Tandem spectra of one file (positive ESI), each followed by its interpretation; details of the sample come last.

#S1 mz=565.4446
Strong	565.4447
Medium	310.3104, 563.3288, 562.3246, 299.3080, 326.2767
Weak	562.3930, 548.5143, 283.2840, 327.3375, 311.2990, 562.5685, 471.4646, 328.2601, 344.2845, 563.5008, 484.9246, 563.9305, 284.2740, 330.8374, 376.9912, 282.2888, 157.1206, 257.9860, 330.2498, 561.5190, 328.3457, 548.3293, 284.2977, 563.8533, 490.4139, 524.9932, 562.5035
Ion formula probably C32H62NaO6+. Another ion of the same compound would help confirm this. Observed at 9.8 min.

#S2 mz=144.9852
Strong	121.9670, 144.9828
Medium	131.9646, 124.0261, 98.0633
Ion formula probably C5H2N2NaS+. Much of the strong signal is not assigned to this ion. Observed at 9.8 min.

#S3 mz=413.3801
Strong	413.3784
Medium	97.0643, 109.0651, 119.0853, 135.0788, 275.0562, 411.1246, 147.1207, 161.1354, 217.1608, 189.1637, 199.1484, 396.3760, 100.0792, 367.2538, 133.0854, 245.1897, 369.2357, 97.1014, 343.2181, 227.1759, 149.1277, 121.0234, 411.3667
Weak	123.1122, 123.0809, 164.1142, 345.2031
Ion formula probably C29H49O+. This scan alone may not settle the call. Observed at 9.8 min.

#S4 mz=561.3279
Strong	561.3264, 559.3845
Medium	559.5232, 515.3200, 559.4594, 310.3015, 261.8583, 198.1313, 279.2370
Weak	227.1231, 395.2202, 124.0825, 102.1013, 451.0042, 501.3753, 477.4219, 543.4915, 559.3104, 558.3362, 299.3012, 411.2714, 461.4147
Neutral losses: CH2O2 to 515.3200. Low-mass fragments fit 102.1013 C4H12N3+. Observed at 9.9 min.

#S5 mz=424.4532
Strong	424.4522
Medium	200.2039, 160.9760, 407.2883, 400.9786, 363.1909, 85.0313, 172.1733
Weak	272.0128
Ion formula probably C28H58NO+. This scan alone may not settle the call. Observed at 10.0 min.

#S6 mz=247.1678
Strong	124.0876
Medium	125.0911, 148.0848, 206.1427, 165.1138, 149.0955 [C10H13O+ loss of C6H10O], 124.1124
Ion formula probably C16H23O2+. This scan alone may not settle the call. (p = 0.75). Observed at 10.0 min.

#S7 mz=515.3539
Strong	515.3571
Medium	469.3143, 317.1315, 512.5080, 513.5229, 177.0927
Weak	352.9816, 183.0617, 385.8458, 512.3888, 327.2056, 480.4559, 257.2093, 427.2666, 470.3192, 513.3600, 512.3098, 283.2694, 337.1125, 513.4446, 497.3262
Ion formula probably C28H51O8+. This scan alone may not settle the call. Observed at 10.0 min.

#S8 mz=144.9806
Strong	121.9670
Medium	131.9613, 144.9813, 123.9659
Reads as inorganic or metal-containing ion. (p = 0.80). Observed at 10.0 min.

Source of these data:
Source: Homo sapiens
MS platform: maXis
Study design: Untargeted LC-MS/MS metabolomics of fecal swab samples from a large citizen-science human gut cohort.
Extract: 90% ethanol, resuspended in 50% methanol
Clinical group: healthy
Material: feces
Title: AmericanGut3K dataset
